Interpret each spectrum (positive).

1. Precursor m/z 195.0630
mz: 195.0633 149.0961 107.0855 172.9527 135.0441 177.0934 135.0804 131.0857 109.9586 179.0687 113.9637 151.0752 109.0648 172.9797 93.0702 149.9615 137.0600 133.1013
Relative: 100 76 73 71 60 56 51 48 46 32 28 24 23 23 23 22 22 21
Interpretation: Fragments with one fitting formula: 93.0702 C7H9+. Elutes at 1.3 min.

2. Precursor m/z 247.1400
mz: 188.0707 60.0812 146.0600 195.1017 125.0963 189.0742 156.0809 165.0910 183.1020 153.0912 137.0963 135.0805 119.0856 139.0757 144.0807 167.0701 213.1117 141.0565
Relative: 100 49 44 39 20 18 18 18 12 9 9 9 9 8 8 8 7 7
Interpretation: Fragments with one fitting formula: 119.0856 C9H11+, 60.0812 C3H10N+. Elutes at 1.3 min.

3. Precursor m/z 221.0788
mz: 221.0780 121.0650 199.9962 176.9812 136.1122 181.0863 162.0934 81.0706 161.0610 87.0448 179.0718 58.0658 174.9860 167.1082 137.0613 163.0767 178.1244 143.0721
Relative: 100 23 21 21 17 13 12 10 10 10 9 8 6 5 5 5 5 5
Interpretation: Likely formula C10H14O4 ([M+Na]+, ion C10H14NaO4+). Elutes at 1.3 min.

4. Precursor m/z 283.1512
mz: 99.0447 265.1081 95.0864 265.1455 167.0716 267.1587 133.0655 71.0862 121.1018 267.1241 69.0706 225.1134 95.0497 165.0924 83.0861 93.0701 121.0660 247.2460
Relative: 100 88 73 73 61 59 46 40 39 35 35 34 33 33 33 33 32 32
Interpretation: Ion formula probably C15H23O5+. The call may need more than this one scan. Confidence 0.72. Elutes at 1.3 min.
Assigned peaks: 69.0706 = C5H9+; 71.0862 = C5H11+; 83.0861 = C6H11+; 93.0701 = C7H9+; 95.0497 = C6H7O+; 95.0864 = C7H11+; 99.0447 = C5H7O2+; 121.0660 = C8H9O+; 133.0655 = C9H9O+; 165.0924 = C10H13O2+; 167.0716 = C9H11O3+; 225.1134 = C12H17O4+ loss of C3H6O; 265.1455 = C15H21O4+ loss of H2O; 267.1241 = C14H19O5+ loss of CH4

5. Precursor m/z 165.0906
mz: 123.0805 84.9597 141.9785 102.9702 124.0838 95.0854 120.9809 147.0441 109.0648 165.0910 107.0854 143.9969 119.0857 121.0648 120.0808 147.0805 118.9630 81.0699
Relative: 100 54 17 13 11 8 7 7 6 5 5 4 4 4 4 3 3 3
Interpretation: Likely formula C10H12O2 ([M+H]+, ion C10H13O2+). Confidence 0.82. Elutes at 1.3 min.
Assigned peaks: 95.0854 = C7H11+ loss of C3H2O2; 107.0854 = C8H11+ loss of C2H2O2; 109.0648 = C7H9O+ loss of C3H4O; 165.0910 = C10H13O2+ precursor

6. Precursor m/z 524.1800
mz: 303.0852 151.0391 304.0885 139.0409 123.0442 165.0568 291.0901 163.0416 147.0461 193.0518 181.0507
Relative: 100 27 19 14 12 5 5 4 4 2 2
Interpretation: Likely formula C24H26O12 ([M+NH4]+, ion C24H30NO12+). Confidence 0.90. Elutes at 1.4 min.
Assigned peaks: 123.0442 = C7H7O2+; 151.0391 = C8H7O3+; 291.0901 = C8H19O11+; 303.0852 = C16H15O6+

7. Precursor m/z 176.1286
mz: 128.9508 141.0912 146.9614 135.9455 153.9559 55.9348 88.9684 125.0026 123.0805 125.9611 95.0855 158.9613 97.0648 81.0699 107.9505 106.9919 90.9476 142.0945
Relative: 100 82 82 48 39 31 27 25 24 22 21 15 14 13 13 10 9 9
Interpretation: Likely formula C8H14O3 ([M+NH4]+, ion C8H18NO3+). Some main peaks are unassigned, so the spectrum may be mixed. Elutes at 1.4 min.

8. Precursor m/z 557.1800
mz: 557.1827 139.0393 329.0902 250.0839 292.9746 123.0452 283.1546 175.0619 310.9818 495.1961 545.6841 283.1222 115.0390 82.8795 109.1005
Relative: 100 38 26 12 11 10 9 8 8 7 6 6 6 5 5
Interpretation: Fragments with one fitting formula: 123.0452 C7H7O2+, 115.0390 C5H7O3+. Elutes at 1.4 min.

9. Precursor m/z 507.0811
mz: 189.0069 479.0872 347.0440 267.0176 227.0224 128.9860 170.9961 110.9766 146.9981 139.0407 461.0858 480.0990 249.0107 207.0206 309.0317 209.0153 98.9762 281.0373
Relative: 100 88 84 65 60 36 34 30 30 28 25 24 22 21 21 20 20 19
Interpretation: Likely metal adduct ion. Confidence 0.75. Elutes at 1.4 min.

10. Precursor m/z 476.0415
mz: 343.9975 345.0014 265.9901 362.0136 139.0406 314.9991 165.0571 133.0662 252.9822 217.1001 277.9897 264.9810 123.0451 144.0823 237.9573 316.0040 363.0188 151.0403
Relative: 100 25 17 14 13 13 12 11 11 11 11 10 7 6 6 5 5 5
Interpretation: Mass differences fit C5H8O4 to 343.9975. Fragments with one fitting formula: 123.0451 C7H7O2+. Elutes at 1.4 min.

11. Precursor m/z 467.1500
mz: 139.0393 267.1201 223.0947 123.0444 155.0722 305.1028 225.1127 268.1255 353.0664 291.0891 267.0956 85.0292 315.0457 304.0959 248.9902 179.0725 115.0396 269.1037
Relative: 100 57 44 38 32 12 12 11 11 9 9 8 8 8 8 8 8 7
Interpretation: Fragments with one fitting formula: 85.0292 C4H5O2+. Elutes at 1.5 min.

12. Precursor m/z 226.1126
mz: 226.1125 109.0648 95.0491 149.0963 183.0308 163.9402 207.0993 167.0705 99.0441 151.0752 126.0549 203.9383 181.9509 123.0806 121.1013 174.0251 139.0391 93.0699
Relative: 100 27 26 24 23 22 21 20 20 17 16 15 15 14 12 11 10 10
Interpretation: Unassigned. Elutes at 1.5 min.

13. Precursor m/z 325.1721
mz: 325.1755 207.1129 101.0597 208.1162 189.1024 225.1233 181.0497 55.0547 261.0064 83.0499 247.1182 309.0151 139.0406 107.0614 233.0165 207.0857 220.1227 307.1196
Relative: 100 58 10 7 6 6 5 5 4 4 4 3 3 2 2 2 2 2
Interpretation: Fragments with one fitting formula: 83.0499 C5H7O+, 55.0547 C4H7+. Elutes at 1.5 min.

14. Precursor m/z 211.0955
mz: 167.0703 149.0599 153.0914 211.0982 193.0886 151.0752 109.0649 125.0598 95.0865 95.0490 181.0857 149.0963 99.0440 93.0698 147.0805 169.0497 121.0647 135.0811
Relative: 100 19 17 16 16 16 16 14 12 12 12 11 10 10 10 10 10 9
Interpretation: Composition C11H15O4+; not identified further. A better scan would help confirm this. Confidence 0.91. Elutes at 1.5 min.
Assigned peaks: 93.0698 = C7H9+; 95.0490 = C6H7O+; 95.0865 = C7H11+; 99.0440 = C5H7O2+; 109.0649 = C7H9O+; 121.0647 = C8H9O+ loss of C3H6O3; 125.0598 = C7H9O2+ loss of C4H6O2; 147.0805 = C10H11O+ loss of CH2O2 + H2O; 149.0599 = C9H9O2+ loss of C2H6O2; 151.0752 = C9H11O2+ loss of C2H4O2; 153.0914 = C9H13O2+ loss of C2H2O2; 167.0703 = C9H11O3+ loss of C2H4O; 169.0497 = C8H9O4+ loss of C3H6; 181.0857 = C10H13O3+ loss of CH2O; 211.0982 = C11H15O4+ precursor

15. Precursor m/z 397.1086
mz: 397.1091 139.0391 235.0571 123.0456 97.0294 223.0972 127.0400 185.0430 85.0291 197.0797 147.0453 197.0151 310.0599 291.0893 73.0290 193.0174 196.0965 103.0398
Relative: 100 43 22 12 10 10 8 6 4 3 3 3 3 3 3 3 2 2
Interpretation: Mass differences fit C6H10O5 to 235.0571. Fragments with one fitting formula: 97.0294 C5H5O2+, 85.0291 C4H5O2+, 73.0290 C3H5O2+. Elutes at 1.5 min.

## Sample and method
Organism or sample type: Homo sapiens
Instrument: Q Exactive
Preparation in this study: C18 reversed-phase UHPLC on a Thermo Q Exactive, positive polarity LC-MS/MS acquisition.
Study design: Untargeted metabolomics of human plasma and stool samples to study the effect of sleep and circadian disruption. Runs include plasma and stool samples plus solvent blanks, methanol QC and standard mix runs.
Material: feces
Method: C18 RP-UHPLC, positive mode, Q Exactive
Dataset: ONR HumanStudy
